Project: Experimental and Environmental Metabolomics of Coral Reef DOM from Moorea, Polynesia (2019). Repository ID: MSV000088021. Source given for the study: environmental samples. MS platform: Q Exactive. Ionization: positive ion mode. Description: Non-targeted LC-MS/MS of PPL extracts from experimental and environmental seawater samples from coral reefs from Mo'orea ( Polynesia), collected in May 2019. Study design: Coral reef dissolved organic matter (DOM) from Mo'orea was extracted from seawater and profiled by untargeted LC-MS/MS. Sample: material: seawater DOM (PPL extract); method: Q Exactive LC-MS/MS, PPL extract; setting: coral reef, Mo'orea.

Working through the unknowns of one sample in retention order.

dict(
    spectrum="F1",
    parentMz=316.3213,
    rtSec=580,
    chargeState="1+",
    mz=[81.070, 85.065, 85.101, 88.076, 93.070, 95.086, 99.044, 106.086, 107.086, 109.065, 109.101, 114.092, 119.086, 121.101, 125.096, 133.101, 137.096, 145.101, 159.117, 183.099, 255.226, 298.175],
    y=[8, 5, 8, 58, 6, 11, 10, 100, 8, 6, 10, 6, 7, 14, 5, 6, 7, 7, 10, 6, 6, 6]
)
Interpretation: Tentative composition C19H42NO2+. Estimated probability 0.66.
Assigned peaks: 81.070 C6H9+ | 85.065 C5H9O+ | 85.101 C6H13+ | 88.076 C4H10NO+ | 93.070 C7H9+ | 95.086 C7H11+ | 106.086 C4H12NO2+ | 107.086 C8H11+ | 109.101 C8H13+ | 114.092 C6H12NO+ | 125.096 C8H13O+ loss of C11H29NO
Candidates for C19H38O2 [M+NH4]+, with the chance of each: 30% FA 19:0, CCCCCCCCCCCCCCCCCCC(=O)O | 14% Methyl stearate, CCCCCCCCCCCCCCCCCC(=O)OC | 56% none of these

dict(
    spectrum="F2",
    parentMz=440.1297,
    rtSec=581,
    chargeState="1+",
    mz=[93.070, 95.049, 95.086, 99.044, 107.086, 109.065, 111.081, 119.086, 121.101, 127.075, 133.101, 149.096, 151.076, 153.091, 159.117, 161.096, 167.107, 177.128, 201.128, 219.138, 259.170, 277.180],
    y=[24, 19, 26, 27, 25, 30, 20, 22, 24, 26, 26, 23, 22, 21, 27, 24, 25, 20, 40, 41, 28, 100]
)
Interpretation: Ranked ion formulas (unconfirmed): C14H28NNaO11P+, score 0.20. By mass alone: 167.107 C10H15O2+, 159.117 C12H15+, 153.091 C9H13O2+, 151.076 C9H11O2+, 127.075 C7H11O2+, 119.086 C9H11+, 111.081 C7H11O+, 109.065 C7H9O+, 107.086 C8H11+, 99.044 C5H7O2+, 95.086 C7H11+, 95.049 C6H7O+, 93.070 C7H9+.

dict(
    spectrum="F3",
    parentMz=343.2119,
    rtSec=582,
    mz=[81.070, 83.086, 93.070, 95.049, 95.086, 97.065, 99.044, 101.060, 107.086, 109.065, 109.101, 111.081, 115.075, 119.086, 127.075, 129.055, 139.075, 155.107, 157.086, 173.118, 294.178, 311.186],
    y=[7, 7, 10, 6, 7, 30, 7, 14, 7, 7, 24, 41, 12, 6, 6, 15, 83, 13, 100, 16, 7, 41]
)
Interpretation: Ion C18H31O6+, likely [M+H]+ of C18H30O6; structure open. Estimated probability 0.86.
Assigned peaks: 81.070 C6H9+ | 83.086 C6H11+ | 93.070 C7H9+ | 95.049 C6H7O+ | 95.086 C7H11+ | 97.065 C6H9O+ | 99.044 C5H7O2+ | 101.060 C5H9O2+ | 107.086 C8H11+ | 109.065 C7H9O+ | 109.101 C8H13+ | 111.081 C7H11O+ | 115.075 C6H11O2+ | 119.086 C9H11+ | 127.075 C7H11O2+ | 129.055 C6H9O3+ | 139.075 C8H11O2+ | 155.107 C9H15O2+ loss of C9H16O4 | 157.086 C8H13O3+ loss of C10H18O3 | 173.118 C9H17O3+ loss of C9H14O3 | 311.186 C17H27O5+ loss of CH4O

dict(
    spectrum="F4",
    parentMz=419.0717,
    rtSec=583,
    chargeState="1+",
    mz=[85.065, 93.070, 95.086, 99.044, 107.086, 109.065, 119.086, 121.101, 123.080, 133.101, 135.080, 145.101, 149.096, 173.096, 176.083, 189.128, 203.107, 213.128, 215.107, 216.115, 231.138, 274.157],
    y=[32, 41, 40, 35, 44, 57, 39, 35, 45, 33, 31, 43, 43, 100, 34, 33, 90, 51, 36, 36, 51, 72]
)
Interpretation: By mass alone: 119.086 C9H11+, 109.065 C7H9O+, 107.086 C8H11+, 99.044 C5H7O2+, 95.086 C7H11+, 93.070 C7H9+, 85.065 C5H9O+.

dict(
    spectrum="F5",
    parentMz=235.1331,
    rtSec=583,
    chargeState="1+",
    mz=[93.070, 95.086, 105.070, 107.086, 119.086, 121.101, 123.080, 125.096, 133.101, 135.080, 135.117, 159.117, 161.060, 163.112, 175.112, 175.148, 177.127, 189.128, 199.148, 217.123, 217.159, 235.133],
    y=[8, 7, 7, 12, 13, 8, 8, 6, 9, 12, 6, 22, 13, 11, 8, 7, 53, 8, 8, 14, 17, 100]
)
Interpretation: Ion C14H19O3+, likely [M+H]+ of C14H18O3; structure open. Estimated probability 0.83.
Assigned peaks: 93.070 C7H9+ loss of C7H10O3 | 95.086 C7H11+ loss of C7H8O3 | 105.070 C8H9+ loss of C6H10O3 | 107.086 C8H11+ loss of C6H8O3 | 119.086 C9H11+ loss of C5H8O3 | 125.096 C8H13O+ loss of C6H6O2 | 135.117 C10H15+ loss of C4H4O3 | 159.117 C12H15+ loss of C2H4O3 | 161.060 C10H9O2+ loss of C4H10O | 163.112 C11H15O+ loss of C3H4O2 | 175.112 C12H15O+ loss of C2H4O2 | 177.127 C12H17O+ loss of C2H2O2 | 189.128 C13H17O+ loss of CH2O2 | 217.123 C14H17O2+ loss of H2O | 235.133 C14H19O3+ (precursor)

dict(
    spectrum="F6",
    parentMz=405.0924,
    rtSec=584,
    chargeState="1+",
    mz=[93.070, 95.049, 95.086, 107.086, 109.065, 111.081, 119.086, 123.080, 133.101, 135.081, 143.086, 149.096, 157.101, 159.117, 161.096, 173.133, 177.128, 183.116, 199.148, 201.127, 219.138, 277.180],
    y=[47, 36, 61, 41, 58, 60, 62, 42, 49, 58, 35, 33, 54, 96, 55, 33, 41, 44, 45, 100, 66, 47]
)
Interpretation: Ranked ion formulas (unconfirmed): C15H23ClNaO9+, score 0.10. By mass alone: 173.133 C13H17+, 159.117 C12H15+, 157.101 C12H13+, 143.086 C11H11+, 119.086 C9H11+, 111.081 C7H11O+, 109.065 C7H9O+, 107.086 C8H11+, 95.086 C7H11+, 95.049 C6H7O+, 93.070 C7H9+.

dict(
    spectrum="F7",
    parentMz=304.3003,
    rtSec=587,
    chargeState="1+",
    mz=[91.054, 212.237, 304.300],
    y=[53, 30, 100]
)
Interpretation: [M]+ of C21H38N: Benzododecinium, CCCCCCCCCCCC[N+](C)(C)Cc1ccccc1, or an isomer much like it. Likely class: Benzene and substituted derivatives. Estimated probability 0.97.
Assigned peaks: 91.054 C7H7+ | 212.237 C14H30N+ loss of C7H8 | 304.300 C21H38N+ (precursor)
Candidates for C21H38N [M]+, with the chance of each: 97% Benzododecinium, CCCCCCCCCCCC[N+](C)(C)Cc1ccccc1 | 3% none of these

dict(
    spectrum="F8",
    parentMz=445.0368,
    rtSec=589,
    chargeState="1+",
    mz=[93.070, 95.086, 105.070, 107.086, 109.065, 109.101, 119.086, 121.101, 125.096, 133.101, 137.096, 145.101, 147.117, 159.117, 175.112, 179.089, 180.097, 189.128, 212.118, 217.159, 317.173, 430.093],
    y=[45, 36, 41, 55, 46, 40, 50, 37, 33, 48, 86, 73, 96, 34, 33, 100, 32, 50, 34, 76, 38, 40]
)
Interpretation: Ranked ion formulas (unconfirmed): C16H17N2O9S2+, score 0.40. By mass alone: 159.117 C12H15+, 147.117 C11H15+, 137.096 C9H13O+, 125.096 C8H13O+, 119.086 C9H11+, 109.101 C8H13+, 109.065 C7H9O+, 107.086 C8H11+, 105.070 C8H9+, 95.086 C7H11+, 93.070 C7H9+.

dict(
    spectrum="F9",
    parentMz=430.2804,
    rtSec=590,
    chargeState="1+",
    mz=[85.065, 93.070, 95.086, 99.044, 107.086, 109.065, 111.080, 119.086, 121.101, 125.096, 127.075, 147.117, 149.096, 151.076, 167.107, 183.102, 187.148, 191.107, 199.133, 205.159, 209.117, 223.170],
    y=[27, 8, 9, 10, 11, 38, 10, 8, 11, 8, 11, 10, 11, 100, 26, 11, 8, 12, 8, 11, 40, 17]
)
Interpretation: Ion C22H40NO7+, likely [M+NH4]+ of C22H36O7; structure open. Estimated probability 0.88.
Assigned peaks: 85.065 C5H9O+ | 93.070 C7H9+ | 95.086 C7H11+ | 99.044 C5H7O2+ | 107.086 C8H11+ | 109.065 C7H9O+ | 111.080 C7H11O+ | 119.086 C9H11+ | 125.096 C8H13O+ | 127.075 C7H11O2+ | 147.117 C11H15+ | 151.076 C9H11O2+ | 167.107 C10H15O2+ | 183.102 C10H15O3+ | 187.148 C14H19+ | 191.107 C12H15O2+ | 199.133 C11H19O3+ | 205.159 C14H21O+ | 209.117 C12H17O3+ | 223.170 C14H23O2+

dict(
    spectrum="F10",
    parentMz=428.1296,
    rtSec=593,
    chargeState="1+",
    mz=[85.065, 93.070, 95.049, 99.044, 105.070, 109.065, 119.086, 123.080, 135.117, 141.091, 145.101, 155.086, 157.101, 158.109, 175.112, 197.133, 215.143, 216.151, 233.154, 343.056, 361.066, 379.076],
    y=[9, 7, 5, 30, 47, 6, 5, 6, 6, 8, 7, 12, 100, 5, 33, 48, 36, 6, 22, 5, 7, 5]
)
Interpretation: Ranked ion formulas (unconfirmed): C17H22N3O10+, score 0.34; C13H28NNaO11P+, score 0.09. By mass alone: 157.101 C12H13+, 155.086 C12H11+, 141.091 C8H13O2+, 135.117 C10H15+, 109.065 C7H9O+, 105.070 C8H9+, 99.044 C5H7O2+, 93.070 C7H9+, 85.065 C5H9O+.

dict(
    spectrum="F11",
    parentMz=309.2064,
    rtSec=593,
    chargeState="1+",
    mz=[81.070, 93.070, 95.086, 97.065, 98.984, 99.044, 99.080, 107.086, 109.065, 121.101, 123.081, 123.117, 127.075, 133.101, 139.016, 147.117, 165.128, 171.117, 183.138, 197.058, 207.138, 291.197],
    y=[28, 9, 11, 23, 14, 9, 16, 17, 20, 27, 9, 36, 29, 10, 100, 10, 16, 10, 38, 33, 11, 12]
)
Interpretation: Tentative composition C18H29O4+. Estimated probability 0.84.
Assigned peaks: 81.070 C6H9+ | 93.070 C7H9+ | 95.086 C7H11+ | 97.065 C6H9O+ | 99.044 C5H7O2+ | 99.080 C6H11O+ | 107.086 C8H11+ | 109.065 C7H9O+ | 123.117 C9H15+ loss of C9H14O4 | 127.075 C7H11O2+ loss of C11H18O2 | 147.117 C11H15+ loss of C7H14O4 | 165.128 C11H17O+ loss of C7H12O3 | 183.138 C11H19O2+ loss of C7H10O2 | 207.138 C13H19O2+ loss of C5H10O2

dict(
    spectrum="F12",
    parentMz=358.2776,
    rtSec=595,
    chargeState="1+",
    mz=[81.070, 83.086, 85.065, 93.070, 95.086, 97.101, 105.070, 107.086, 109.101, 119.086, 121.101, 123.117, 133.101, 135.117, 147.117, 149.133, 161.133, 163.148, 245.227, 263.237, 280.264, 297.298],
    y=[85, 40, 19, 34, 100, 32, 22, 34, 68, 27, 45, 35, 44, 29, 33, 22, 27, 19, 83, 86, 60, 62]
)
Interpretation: Ranked ion formulas (unconfirmed): C20H40NO2S+, score 0.81. If right, neutral C20H39NO2S, [M+H]+. Under C20H40NO2S+: fragments: 280.264 C18H34NO+, 263.237 C18H31O+, 245.227 C18H29+, 163.148 C12H19+, 161.133 C12H17+, 149.133 C11H17+, 147.117 C11H15+, 135.117 C10H15+, 123.117 C9H15+, 119.086 C9H11+, 109.101 C8H13+, 107.086 C8H11+, 105.070 C8H9+, 97.101 C7H13+, 95.086 C7H11+, 93.070 C7H9+, 85.065 C5H9O+, 83.086 C6H11+, 81.070 C6H9+.

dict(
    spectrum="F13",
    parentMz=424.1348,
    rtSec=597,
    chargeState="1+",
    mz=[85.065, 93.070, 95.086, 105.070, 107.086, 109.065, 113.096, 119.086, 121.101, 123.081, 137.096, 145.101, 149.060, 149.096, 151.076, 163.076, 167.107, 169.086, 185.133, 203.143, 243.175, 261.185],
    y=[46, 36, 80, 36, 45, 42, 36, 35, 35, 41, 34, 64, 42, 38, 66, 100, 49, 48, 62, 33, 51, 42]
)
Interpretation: Ranked ion formulas (unconfirmed): C14H28NNaO10P+, score 0.19. By mass alone: 169.086 C9H13O3+, 167.107 C10H15O2+, 151.076 C9H11O2+, 137.096 C9H13O+, 119.086 C9H11+, 113.096 C7H13O+, 109.065 C7H9O+, 107.086 C8H11+, 105.070 C8H9+, 95.086 C7H11+, 93.070 C7H9+, 85.065 C5H9O+.

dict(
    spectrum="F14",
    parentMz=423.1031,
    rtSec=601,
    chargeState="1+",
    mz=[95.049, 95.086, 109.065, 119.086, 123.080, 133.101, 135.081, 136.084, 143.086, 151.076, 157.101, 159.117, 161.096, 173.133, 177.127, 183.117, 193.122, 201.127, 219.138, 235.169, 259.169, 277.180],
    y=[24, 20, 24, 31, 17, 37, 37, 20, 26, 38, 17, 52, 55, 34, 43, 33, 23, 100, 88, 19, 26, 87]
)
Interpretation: By mass alone: 173.133 C13H17+, 159.117 C12H15+, 157.101 C12H13+, 151.076 C9H11O2+, 143.086 C11H11+, 119.086 C9H11+, 109.065 C7H9O+, 95.086 C7H11+, 95.049 C6H7O+.

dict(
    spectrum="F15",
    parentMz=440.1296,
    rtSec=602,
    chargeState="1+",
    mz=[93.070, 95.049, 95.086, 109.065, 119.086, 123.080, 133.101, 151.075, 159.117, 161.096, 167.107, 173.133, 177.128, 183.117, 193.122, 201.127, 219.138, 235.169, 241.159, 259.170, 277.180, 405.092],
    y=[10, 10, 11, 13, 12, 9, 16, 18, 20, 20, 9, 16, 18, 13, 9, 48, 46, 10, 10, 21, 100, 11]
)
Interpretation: Ranked ion formulas (unconfirmed): C14H28NNaO11P+, score 0.18. Precursor loses H2O + NH3 to 405.092. By mass alone: 173.133 C13H17+, 167.107 C10H15O2+, 159.117 C12H15+, 151.075 C9H11O2+, 119.086 C9H11+, 109.065 C7H9O+, 95.086 C7H11+, 95.049 C6H7O+, 93.070 C7H9+.

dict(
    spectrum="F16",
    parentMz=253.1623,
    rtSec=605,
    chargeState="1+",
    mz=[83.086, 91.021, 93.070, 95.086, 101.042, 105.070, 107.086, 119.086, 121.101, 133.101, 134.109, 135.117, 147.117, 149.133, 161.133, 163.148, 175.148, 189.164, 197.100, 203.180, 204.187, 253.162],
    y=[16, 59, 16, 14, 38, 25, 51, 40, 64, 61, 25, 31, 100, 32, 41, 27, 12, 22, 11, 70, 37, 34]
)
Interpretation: Tentative composition C15H25OS+. Estimated probability 0.58.
Assigned peaks: 83.086 C6H11+ loss of C9H14OS | 91.021 C3H7OS+ loss of C12H18 | 93.070 C7H9+ loss of C8H16OS | 95.086 C7H11+ loss of C8H14OS | 101.042 C5H9S+ loss of C10H16O | 105.070 C8H9+ loss of C7H16OS | 107.086 C8H11+ loss of C7H14OS | 119.086 C9H11+ loss of C6H14OS | 134.109 C10H14+• | 135.117 C10H15+ loss of C5H10OS | 147.117 C11H15+ loss of C4H10OS | 149.133 C11H17+ loss of C4H8OS | 161.133 C12H17+ loss of C3H8OS | 163.148 C12H19+ loss of C3H6OS | 175.148 C13H19+ loss of C2H6OS | 189.164 C14H21+ loss of CH4OS | 197.100 C11H17OS+ loss of C4H8 | 203.180 C15H23+ loss of H2OS | 204.187 C15H24+• | 253.162 C15H25OS+ (precursor)

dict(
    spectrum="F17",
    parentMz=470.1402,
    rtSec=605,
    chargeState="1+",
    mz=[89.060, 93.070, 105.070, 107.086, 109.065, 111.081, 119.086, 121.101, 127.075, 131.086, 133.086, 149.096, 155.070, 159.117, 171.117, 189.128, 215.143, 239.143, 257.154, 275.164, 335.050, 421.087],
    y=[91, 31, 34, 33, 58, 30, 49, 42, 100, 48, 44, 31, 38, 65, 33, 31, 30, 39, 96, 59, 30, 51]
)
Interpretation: Ranked ion formulas (unconfirmed): C19H24N3O11+, score 0.20. By mass alone: 171.117 C13H15+, 159.117 C12H15+, 155.070 C8H11O3+, 131.086 C10H11+, 127.075 C7H11O2+, 119.086 C9H11+, 111.081 C7H11O+, 109.065 C7H9O+, 107.086 C8H11+, 105.070 C8H9+, 93.070 C7H9+, 89.060 C4H9O2+. Often a marker: 89.060 (polyethylene glycol unit); isomers are possible.

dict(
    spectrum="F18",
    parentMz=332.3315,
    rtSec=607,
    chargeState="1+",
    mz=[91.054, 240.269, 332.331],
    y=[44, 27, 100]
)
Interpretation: [M]+ of C23H42N: Benzyl-dimethyl-tetradecylammonium, CCCCCCCCCCCCCC[N+](C)(C)Cc1ccccc1, or an isomer much like it. Likely class: Benzene and substituted derivatives. Estimated probability 0.97.
Assigned peaks: 91.054 C7H7+ | 240.269 C16H34N+ loss of C7H8 | 332.331 C23H42N+ (precursor)
Candidates for C23H42N [M]+, with the chance of each: 97% Benzyl-dimethyl-tetradecylammonium, CCCCCCCCCCCCCC[N+](C)(C)Cc1ccccc1 | 3% none of these

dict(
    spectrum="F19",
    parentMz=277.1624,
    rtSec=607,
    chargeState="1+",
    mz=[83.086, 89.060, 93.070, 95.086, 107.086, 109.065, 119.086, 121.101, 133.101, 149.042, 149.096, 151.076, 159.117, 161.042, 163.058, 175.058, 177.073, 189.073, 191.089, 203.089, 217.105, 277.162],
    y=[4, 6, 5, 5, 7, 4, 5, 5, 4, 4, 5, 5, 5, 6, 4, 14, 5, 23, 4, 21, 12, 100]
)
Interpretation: Tentative composition C17H25OS+. This scan alone may not settle the call. Estimated probability 0.86.
Assigned peaks: 83.086 C6H11+ loss of C11H14OS | 93.070 C7H9+ loss of C10H16OS | 95.086 C7H11+ loss of C10H14OS | 107.086 C8H11+ loss of C9H14OS | 109.065 C7H9O+ loss of C10H16S | 119.086 C9H11+ loss of C8H14OS | 149.042 C9H9S+ loss of C8H16O | 159.117 C12H15+ loss of C5H10OS | 161.042 C10H9S+ loss of C7H16O | 163.058 C10H11S+ loss of C7H14O | 175.058 C11H11S+ loss of C6H14O | 177.073 C11H13S+ loss of C6H12O | 189.073 C12H13S+ loss of C5H12O | 191.089 C12H15S+ loss of C5H10O | 203.089 C13H15S+ loss of C4H10O | 217.105 C14H17S+ loss of C3H8O | 277.162 C17H25OS+ (precursor)

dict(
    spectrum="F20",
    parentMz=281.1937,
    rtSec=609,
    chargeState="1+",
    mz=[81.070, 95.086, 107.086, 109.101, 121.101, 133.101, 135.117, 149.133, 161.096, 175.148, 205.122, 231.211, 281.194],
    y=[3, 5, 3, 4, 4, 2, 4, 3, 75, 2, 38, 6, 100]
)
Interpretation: By mass alone: 135.117 C10H15+, 95.086 C7H11+.

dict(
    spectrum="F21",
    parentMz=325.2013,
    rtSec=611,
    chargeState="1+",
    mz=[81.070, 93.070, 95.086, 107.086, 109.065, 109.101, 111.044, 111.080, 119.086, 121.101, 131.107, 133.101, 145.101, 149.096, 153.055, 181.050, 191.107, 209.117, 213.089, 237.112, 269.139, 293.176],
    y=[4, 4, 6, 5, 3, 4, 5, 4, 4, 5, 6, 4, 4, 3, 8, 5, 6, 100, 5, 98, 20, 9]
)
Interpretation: Ion C18H29O5+, likely [M+H]+ of C18H28O5; structure open. Estimated probability 0.81.
Assigned peaks: 81.070 C6H9+ | 93.070 C7H9+ | 95.086 C7H11+ | 107.086 C8H11+ | 111.044 C6H7O2+ | 119.086 C9H11+ | 131.107 C7H15O2+ loss of C11H14O3 | 153.055 C8H9O3+ loss of C10H20O2 | 181.050 C9H9O4+ loss of C9H20O | 191.107 C12H15O2+ loss of C6H14O3 | 209.117 C12H17O3+ loss of C6H12O2 | 237.112 C13H17O4+ loss of C5H12O | 269.139 C14H21O5+ loss of C4H8 | 293.176 C17H25O4+ loss of CH4O

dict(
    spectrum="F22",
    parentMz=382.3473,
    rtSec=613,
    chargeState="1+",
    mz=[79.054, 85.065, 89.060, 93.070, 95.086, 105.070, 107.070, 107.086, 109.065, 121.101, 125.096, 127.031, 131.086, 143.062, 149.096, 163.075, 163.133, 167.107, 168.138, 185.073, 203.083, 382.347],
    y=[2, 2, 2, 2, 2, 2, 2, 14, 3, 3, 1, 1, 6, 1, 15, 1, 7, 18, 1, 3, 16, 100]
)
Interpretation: By mass alone: 168.138 C10H18NO+, 167.107 C10H15O2+, 163.133 C8H19O3+, 131.086 C10H11+, 125.096 C8H13O+, 109.065 C7H9O+, 107.086 C8H11+, 107.070 C4H11O3+, 105.070 C8H9+, 95.086 C7H11+, 93.070 C7H9+, 89.060 C4H9O2+, 85.065 C5H9O+, 79.054 C6H7+.
